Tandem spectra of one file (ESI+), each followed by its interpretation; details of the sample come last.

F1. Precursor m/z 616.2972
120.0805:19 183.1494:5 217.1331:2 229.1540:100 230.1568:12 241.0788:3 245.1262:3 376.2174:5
Likely formula C30H41N5O9 ([M+H]+, ion C30H42N5O9+). Estimated probability 0.82. Observed at 5.9 min.
Assigned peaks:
  376.2174 C15H30N5O6+
  229.1540 C11H21N2O3+
  183.1494 C10H19N2O+
  120.0805 C8H10N+
Candidates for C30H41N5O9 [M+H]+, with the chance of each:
  CCC(C)C(NC(=O)C1CCCN1C(=O)C(Cc1ccccc1)NC(=O)C(CCC(=O)O)NC(=O)C1CCC(=O)N1)C(=O)O (in silico), p=7%
  CC(C)CC(NC(=O)C1CCCN1C(=O)C(Cc1ccccc1)NC(=O)C(CCC(=O)O)NC(=O)C1CCC(=O)N1)C(=O)O (in silico), p=4%
  none of these, p=89%

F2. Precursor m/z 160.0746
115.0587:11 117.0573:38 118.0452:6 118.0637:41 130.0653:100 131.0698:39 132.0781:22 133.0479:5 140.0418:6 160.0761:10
Likely Indole-3-acetaldehyde, O=CCc1c[nH]c2ccccc12 or a close isomer (C10H9NO, [M+H]+). Likely class: Indoles and derivatives. Estimated probability 0.71. Observed at 5.9 min.
Assigned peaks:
  160.0761 precursor
  130.0653 C9H8N+ (CH2O lost)
  118.0637 C8H8N+ (C2H2O lost)
  117.0573 C8H7N+•
Candidates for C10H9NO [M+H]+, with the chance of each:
  Indole-3-acetaldehyde, O=CCc1c[nH]c2ccccc12, p=37%
  none of these, p=63%

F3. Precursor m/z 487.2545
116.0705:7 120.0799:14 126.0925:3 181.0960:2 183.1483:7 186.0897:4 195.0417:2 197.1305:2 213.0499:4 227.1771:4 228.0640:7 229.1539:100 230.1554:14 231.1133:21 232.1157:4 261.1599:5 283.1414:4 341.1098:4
Likely formula C25H34N4O6 ([M+H]+, ion C25H35N4O6+). Estimated probability 0.87. Observed at 5.9 min.
Assigned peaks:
  261.1599 C15H21N2O2+
  231.1133 C13H15N2O2+
  229.1539 C11H21N2O3+
  228.0640 C13H10NO3+
  183.1483 C10H19N2O+
  120.0799 C8H10N+
  116.0705 C5H10NO2+
Candidates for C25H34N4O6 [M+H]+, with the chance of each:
  CC(C)CC(NC(=O)C1CCCN1C(=O)C(Cc1ccccc1)NC(=O)C1CCC(=O)N1)C(=O)O (in silico), p=8%
  CCC(C)C(NC(=O)C1CCCN1C(=O)C(Cc1ccccc1)NC(=O)C1CCC(=O)N1)C(=O)O (in silico), p=8%
  none of these, p=84%

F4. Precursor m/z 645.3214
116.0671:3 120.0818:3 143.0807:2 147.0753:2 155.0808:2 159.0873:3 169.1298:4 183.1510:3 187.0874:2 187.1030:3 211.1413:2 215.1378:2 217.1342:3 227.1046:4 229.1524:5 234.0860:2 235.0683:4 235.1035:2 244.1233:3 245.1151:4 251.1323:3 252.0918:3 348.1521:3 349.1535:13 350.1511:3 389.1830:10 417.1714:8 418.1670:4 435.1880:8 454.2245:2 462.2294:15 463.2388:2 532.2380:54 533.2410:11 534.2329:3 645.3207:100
Likely formula C29H46N6O9 ([M+Na]+, ion C29H46N6NaO9+). Estimated probability 0.83. Observed at 5.9 min.
Assigned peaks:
  645.3207 precursor
  462.2294 C20H33N5NaO6+
  418.1670 C17H25N5NaO6+
  244.1233 C5H18N5O6+
  234.0860 C11H12N3O3+
  215.1378 C10H19N2O3+
  211.1413 C9H20N2NaO2+
  169.1298 C7H18N2NaO+
  159.0873 C5H11N4O2+
  155.0808 C7H11N2O2+
  143.0807 C6H11N2O2+

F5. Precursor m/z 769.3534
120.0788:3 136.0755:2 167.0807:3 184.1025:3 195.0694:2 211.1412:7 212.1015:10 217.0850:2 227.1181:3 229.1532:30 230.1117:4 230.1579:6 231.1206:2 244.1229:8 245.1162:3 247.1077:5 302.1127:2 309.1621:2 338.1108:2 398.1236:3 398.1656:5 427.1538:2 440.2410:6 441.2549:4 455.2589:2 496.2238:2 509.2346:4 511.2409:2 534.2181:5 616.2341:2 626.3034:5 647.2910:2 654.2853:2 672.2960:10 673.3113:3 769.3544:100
Likely formula C39H50N6O9 ([M+Na]+, ion C39H50N6NaO9+). Likely class: Polypeptides. Another ion of the same compound would help confirm this. Estimated probability 0.88. Observed at 6.0 min.
Assigned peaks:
  769.3544 precursor
  672.2960 C34H43N5NaO8+ (C5H7NO lost)
  654.2853 C34H41N5NaO7+
  245.1162 C15H17O3+
  244.1229 C5H18N5O6+
  229.1532 C11H21N2O3+
  227.1181 C14H15N2O+
  217.0850 C13H13O3+
  212.1015 C9H14N3O3+
  211.1412 C9H20N2NaO2+
  167.0807 C8H11N2O2+
  136.0755 C8H10NO+
  120.0788 C6H11NNa+

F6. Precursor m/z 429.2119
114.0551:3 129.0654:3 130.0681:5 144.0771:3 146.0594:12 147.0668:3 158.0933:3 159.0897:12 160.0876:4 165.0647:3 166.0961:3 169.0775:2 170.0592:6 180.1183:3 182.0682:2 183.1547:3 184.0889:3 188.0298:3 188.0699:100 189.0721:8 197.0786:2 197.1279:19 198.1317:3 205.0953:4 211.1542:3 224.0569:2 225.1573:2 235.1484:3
Likely formula C22H28N4O5 ([M+H]+, ion C22H29N4O5+). Estimated probability 0.83. Observed at 6.0 min.
Assigned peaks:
  197.1279 C10H17N2O2+
  188.0699 C11H10NO2+
  170.0592 C11H8NO+
  146.0594 C9H8NO+

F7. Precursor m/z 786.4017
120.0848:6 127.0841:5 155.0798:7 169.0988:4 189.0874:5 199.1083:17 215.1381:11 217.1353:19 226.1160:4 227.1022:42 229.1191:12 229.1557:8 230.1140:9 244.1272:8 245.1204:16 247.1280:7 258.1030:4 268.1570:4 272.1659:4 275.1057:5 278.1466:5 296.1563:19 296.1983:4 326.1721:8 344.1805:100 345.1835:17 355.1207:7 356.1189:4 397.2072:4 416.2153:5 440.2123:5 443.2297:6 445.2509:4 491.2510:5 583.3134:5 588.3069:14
Likely formula C38H55N7O11 ([M+H]+, ion C38H56N7O11+). Estimated probability 0.77. Observed at 6.0 min.
Assigned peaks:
  588.3069 C34H42N3O6+
  296.1563 C9H22N5O6+
  275.1057 C19H15O2+
  229.1191 C11H13N6+
  215.1381 C10H19N2O3+
  199.1083 C9H15N2O3+

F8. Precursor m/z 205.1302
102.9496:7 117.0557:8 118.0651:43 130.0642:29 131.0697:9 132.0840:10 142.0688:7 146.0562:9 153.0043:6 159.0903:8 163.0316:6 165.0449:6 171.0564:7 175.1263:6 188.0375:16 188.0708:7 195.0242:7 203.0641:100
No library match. No formula scored well. Observed at 6.1 min.

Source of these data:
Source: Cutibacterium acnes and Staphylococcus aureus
Instrument: maXis
Run details: treatment: coculture; medium: BHI liquid medium; strain: KPA171202 and JE2; method: C18 reversed phase, ESI positive, maXis Q-TOF; material: culture supernatant XAD16 extract; setting: anaerobic culture
Dataset: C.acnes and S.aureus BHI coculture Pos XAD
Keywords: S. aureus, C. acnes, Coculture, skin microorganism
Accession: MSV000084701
